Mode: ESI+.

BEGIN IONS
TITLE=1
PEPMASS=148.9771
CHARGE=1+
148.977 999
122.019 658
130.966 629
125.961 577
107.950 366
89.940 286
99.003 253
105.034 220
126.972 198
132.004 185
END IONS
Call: Reads as inorganic or metal-containing ion. Confidence 0.80. Elutes at 435 s.

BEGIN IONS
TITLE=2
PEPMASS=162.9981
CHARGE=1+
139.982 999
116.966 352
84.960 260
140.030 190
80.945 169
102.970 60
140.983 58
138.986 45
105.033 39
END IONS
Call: Reads as inorganic or metal-containing ion. This scan alone may not settle the call. Confidence 0.78. Elutes at 446 s.

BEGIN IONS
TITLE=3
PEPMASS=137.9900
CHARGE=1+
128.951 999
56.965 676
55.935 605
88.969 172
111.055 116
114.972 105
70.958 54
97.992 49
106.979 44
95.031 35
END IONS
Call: Reads as inorganic or metal-containing ion. Confidence 0.80. Elutes at 447 s.

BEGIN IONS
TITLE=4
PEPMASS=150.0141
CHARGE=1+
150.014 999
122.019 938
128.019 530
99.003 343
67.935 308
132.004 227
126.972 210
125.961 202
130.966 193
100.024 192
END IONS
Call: Losses from the precursor: H2O to 132.004, CO to 122.019. Elutes at 439 s.

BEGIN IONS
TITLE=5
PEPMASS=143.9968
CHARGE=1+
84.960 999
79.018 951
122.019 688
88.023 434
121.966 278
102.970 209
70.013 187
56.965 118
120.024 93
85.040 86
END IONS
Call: By mass alone: 79.018 C5H3O+. Elutes at 436 s.

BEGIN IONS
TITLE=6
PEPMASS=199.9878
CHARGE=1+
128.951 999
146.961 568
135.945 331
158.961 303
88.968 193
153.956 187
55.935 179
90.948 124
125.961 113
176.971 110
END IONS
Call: Reads as inorganic or metal-containing ion. Confidence 0.80. Elutes at 442 s.

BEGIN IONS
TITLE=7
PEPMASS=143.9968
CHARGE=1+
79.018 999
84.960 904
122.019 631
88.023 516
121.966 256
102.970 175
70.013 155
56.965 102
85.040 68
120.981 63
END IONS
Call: By mass alone: 79.018 C5H3O+. Elutes at 457 s.

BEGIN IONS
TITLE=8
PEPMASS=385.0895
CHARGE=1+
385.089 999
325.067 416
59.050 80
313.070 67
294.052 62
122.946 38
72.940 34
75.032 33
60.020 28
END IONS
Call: Ion formula probably C18H18NaO8+. This scan alone may not settle the call. Elutes at 436 s.

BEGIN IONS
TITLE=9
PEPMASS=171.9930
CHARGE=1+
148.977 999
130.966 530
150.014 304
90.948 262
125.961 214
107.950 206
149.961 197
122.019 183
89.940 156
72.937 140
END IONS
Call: Reads as inorganic or metal-containing ion. Confidence 0.80. Elutes at 451 s.

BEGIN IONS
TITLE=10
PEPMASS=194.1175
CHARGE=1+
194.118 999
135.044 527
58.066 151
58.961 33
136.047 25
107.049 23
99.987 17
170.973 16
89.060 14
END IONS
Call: Tentatively (4-carboxyphenyl)methyl-trimethylazanium, C[N+](C)(C)Cc1ccc(C(=O)O)cc1 (C11H16NO2, [M]+). Confidence 0.57. Elutes at 427 s.
Annotated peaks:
  58.066 C3H8N+ (loss of C8H8O2)
  107.049 C7H7O+ (loss of C4H9NO)
  135.044 C8H7O2+ (loss of C3H9N)
  194.118 C11H16NO2+ (precursor)
Possible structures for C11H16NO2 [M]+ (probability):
  (4-carboxyphenyl)methyl-trimethylazanium, C[N+](C)(C)Cc1ccc(C(=O)O)cc1, p=0.57
  (3-carboxyphenyl)methyl-trimethylazanium, C[N+](C)(C)Cc1cccc(C(=O)O)c1, p=0.06
  other, p=0.37

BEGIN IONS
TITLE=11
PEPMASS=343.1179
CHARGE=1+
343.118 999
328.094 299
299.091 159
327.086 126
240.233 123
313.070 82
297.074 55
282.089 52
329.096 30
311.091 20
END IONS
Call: C19H19O6+; most likely C19H18O6 as [M+H]+. No structure assigned. Likely class: Flavonoids. Confidence 0.95. Elutes at 443 s.
Annotated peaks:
  282.089 C17H14O4+•
  299.091 C17H15O5+ (loss of C2H4O)
  311.091 C18H15O5+ (loss of CH4O)
  313.070 C17H13O6+ (loss of C2H6)
  327.086 C18H15O6+ (loss of CH4)
  328.094 C18H16O6+•
  343.118 C19H19O6+ (precursor)
Possible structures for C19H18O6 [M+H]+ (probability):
  zapotin, COc1cccc(OC)c1-c1cc(=O)c2c(OC)c(OC)ccc2o1, p=0.11
  other, p=0.89

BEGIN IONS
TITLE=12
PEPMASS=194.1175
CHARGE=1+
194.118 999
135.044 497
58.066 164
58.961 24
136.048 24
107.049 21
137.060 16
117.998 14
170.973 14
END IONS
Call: Tentatively (4-carboxyphenyl)methyl-trimethylazanium, C[N+](C)(C)Cc1ccc(C(=O)O)cc1 (C11H16NO2, [M]+). Confidence 0.57. Elutes at 460 s.
Annotated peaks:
  58.066 C3H8N+ (loss of C8H8O2)
  107.049 C7H7O+ (loss of C4H9NO)
  135.044 C8H7O2+ (loss of C3H9N)
  194.118 C11H16NO2+ (precursor)
Possible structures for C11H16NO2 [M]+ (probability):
  (4-carboxyphenyl)methyl-trimethylazanium, C[N+](C)(C)Cc1ccc(C(=O)O)cc1, p=0.57
  (3-carboxyphenyl)methyl-trimethylazanium, C[N+](C)(C)Cc1cccc(C(=O)O)c1, p=0.06
  other, p=0.37

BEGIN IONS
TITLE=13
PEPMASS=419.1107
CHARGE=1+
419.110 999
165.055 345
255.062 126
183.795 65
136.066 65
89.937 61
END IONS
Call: Tentatively CC=CC1=CC2=CC(=O)C(C)(OC(=O)c3c(C)cc(O)cc3OC)C(=O)C2=CO1 (C22H20O7, [M+Na]+). Likely class: Azaphilones. Confidence 0.62. Elutes at 452 s.
Annotated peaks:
  165.055 C9H9O3+
  255.062 C13H12NaO4+ (loss of C9H8O3)
  419.110 C22H20NaO7+ (precursor)
Possible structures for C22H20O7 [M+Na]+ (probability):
  CC=CC1=CC2=CC(=O)C(C)(OC(=O)c3c(C)cc(O)cc3OC)C(=O)C2=CO1, p=0.62
  CC=CC1=CC2=CC(=O)C(C)(OC(=O)c3c(OC)cccc3OC)C(=O)C2=CO1 (in silico), p=0.04
  other, p=0.34

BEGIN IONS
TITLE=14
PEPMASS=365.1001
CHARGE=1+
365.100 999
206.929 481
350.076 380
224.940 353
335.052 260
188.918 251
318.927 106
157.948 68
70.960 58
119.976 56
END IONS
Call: C19H18NaO6+; most likely C19H18O6 as [M+Na]+. No structure assigned. Elutes at 443 s.

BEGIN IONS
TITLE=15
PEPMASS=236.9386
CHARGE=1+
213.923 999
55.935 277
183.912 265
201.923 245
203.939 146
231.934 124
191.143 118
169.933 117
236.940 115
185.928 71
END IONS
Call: Reads as inorganic or metal-containing ion. Confidence 0.80. Elutes at 441 s.

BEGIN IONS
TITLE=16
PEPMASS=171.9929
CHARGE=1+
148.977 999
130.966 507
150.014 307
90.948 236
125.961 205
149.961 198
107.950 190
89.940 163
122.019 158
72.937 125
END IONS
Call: Reads as inorganic or metal-containing ion. Confidence 0.80. Elutes at 429 s.

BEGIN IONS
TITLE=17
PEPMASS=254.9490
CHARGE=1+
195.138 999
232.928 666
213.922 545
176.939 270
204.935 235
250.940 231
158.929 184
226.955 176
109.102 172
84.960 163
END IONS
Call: Reads as inorganic or metal-containing ion. Confidence 0.80. Elutes at 447 s.

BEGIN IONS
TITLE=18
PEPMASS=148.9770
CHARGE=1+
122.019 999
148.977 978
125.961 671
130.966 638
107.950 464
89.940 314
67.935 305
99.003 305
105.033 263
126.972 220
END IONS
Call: Reads as inorganic or metal-containing ion. Confidence 0.80. Elutes at 447 s.

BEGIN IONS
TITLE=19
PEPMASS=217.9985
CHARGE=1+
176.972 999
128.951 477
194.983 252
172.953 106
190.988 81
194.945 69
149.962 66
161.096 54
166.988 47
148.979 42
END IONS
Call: Reads as inorganic or metal-containing ion. Confidence 0.80. Elutes at 454 s.

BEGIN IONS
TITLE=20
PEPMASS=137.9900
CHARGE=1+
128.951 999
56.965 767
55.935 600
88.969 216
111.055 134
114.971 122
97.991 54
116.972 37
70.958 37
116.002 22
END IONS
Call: Reads as inorganic or metal-containing ion. Confidence 0.80. Elutes at 437 s.

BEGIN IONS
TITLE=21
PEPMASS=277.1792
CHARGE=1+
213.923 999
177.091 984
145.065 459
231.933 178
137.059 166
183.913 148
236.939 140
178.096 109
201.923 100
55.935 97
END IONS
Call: Composition C17H25O3+; not identified further. Elutes at 441 s.

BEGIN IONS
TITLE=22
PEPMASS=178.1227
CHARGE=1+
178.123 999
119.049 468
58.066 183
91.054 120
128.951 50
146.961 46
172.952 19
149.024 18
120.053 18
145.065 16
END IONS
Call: C11H16NO+; most likely C11H16NO as [M]+. No structure assigned. This scan alone may not settle the call. Confidence 0.82. Elutes at 448 s.
Annotated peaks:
  58.066 C3H8N+ (loss of C8H8O)
  91.054 C7H7+ (loss of C4H9NO)
  119.049 C8H7O+ (loss of C3H9N)
  178.123 C11H16NO+ (precursor)
Possible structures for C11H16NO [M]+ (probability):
  (2-formylphenyl)methyl-trimethylazanium, C[N+](C)(C)Cc1ccccc1C=O, p=0.31
  trimethyl(phenacyl)azanium, C[N+](C)(C)CC(=O)c1ccccc1, p=0.12
  (3-formylphenyl)methyl-trimethylazanium, C[N+](C)(C)Cc1cccc(C=O)c1, p=0.11
  (4-formylphenyl)methyl-trimethylazanium, C[N+](C)(C)Cc1ccc(C=O)cc1, p=0.09
  other, p=0.37

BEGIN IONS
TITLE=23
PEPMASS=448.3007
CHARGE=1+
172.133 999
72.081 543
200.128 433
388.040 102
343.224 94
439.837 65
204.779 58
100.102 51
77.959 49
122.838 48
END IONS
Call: Ion formula probably C21H42N3O7+. Confidence 0.70. Elutes at 431 s.
Annotated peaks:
  72.081 C4H10N+
  172.133 C9H18NO2+
  200.128 C10H18NO3+
  343.224 C17H31N2O5+ (loss of C4H11NO2)

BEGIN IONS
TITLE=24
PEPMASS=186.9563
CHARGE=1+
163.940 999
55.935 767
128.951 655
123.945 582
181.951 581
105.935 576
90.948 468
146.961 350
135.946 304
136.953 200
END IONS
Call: Reads as inorganic or metal-containing ion. Confidence 0.80. Elutes at 450 s.

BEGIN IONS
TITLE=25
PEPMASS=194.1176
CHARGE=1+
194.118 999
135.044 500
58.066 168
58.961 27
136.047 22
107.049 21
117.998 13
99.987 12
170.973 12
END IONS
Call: Tentatively (4-carboxyphenyl)methyl-trimethylazanium, C[N+](C)(C)Cc1ccc(C(=O)O)cc1 (C11H16NO2, [M]+). Confidence 0.57. Elutes at 450 s.
Annotated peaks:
  58.066 C3H8N+ (loss of C8H8O2)
  107.049 C7H7O+ (loss of C4H9NO)
  135.044 C8H7O2+ (loss of C3H9N)
  194.118 C11H16NO2+ (precursor)
Possible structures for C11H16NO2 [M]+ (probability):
  (4-carboxyphenyl)methyl-trimethylazanium, C[N+](C)(C)Cc1ccc(C(=O)O)cc1, p=0.57
  (3-carboxyphenyl)methyl-trimethylazanium, C[N+](C)(C)Cc1cccc(C(=O)O)c1, p=0.06
  other, p=0.37

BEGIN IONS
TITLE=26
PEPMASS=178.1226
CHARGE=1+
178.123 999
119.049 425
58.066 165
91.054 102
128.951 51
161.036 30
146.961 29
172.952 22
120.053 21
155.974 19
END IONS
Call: Likely trimethyl(phenacyl)azanium, C[N+](C)(C)CC(=O)c1ccccc1 (C11H16NO, [M]+). This scan alone may not settle the call. Confidence 0.72. Elutes at 427 s.
Annotated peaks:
  58.066 C3H8N+ dimethyliminium
  91.054 C7H7+ (loss of C4H9NO)
  119.049 C8H7O+ from *CC(=O)c1ccccc1
  178.123 C11H16NO+ (precursor)
Possible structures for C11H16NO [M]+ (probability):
  trimethyl(phenacyl)azanium, C[N+](C)(C)CC(=O)c1ccccc1, p=0.72
  other, p=0.28

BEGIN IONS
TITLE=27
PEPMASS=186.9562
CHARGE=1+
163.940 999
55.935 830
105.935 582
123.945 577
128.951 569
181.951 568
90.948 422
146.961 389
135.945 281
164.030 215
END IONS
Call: Reads as inorganic or metal-containing ion. Confidence 0.80. Elutes at 439 s.

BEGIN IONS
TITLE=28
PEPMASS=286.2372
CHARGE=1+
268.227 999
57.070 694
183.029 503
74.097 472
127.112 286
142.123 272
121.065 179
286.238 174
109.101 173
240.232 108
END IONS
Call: A weak lead: FA 12:1;O2 amide of isobutylamine, C16H31NO3, [M+H]+. Confidence 0.72. Elutes at 444 s.
Annotated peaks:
  57.070 C4H9+
  74.097 C4H12N+
  109.101 C8H13+ (loss of C8H19NO3)
  121.065 C8H9O+ (loss of C8H23NO2)
  127.112 C8H15O+ (loss of C8H17NO2)
  142.123 C8H16NO+ (loss of C8H16O2)
  240.232 C15H30NO+ (loss of CH2O2)
  268.227 C16H30NO2+ (loss of H2O)
  286.238 C16H32NO3+ (precursor)

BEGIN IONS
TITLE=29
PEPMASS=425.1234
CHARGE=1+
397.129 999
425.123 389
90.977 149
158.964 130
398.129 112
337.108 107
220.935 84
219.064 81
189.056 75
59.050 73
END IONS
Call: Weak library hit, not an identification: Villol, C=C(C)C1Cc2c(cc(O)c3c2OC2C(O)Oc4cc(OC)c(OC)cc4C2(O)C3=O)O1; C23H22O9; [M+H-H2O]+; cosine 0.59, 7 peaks. Losses from the precursor: CO to 397.129. By mass alone: 59.050 C3H7O+. Elutes at 459 s.

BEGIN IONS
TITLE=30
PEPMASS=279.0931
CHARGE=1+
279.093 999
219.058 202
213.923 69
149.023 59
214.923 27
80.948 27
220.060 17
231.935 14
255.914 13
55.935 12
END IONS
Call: Ion formula probably C18H16OP+. This scan alone may not settle the call. Elutes at 426 s.

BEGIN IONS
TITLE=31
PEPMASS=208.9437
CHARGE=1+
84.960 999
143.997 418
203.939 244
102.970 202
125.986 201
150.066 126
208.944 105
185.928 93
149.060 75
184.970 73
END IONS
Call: Reads as inorganic or metal-containing ion. Confidence 0.80. Elutes at 444 s.

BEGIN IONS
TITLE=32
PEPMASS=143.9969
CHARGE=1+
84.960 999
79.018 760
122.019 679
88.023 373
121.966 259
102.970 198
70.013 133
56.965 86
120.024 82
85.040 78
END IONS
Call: By mass alone: 79.018 C5H3O+. Elutes at 425 s.

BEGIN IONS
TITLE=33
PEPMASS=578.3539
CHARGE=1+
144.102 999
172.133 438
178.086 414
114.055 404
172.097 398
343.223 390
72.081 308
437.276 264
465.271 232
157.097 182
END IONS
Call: Tentatively destruxin A, C=CCC1OC(=O)CCNC(=O)C(C)N(C)C(=O)C(C(C)C)N(C)C(=O)C(C(C)CC)NC(=O)C2CCCN2C1=O or a related isomer (C29H47N5O7, [M+H]+). Likely class: Peptidomimetics. Confidence 0.51. Elutes at 427 s.
Annotated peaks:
  72.081 C4H10N+
  114.055 C5H8NO2+
  144.102 C7H14NO2+
  157.097 C7H13N2O2+
  172.097 C8H14NO3+
  172.133 C9H18NO2+
  178.086 C10H12NO2+
  343.223 C17H31N2O5+
  437.276 C22H37N4O5+ (loss of C7H11NO2)
  465.271 C23H37N4O6+ (loss of C6H11NO)
Possible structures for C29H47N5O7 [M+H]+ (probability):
  destruxin A, C=CCC1OC(=O)CCNC(=O)C(C)N(C)C(=O)C(C(C)C)N(C)C(=O)C(C(C)CC)NC(=O)C2CCCN2C1=O, p=0.51
  other, p=0.49

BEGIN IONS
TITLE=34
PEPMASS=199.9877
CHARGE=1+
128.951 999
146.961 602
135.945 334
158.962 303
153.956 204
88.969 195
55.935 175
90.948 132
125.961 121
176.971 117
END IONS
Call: Reads as inorganic or metal-containing ion. Confidence 0.80. Elutes at 432 s.

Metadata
MS platform: Q-Exactive plus
Run type: standard
Dose: concentration level 2
Material: NIH standard mixture
Method: MS1 resolution 35K, TOP4
Project: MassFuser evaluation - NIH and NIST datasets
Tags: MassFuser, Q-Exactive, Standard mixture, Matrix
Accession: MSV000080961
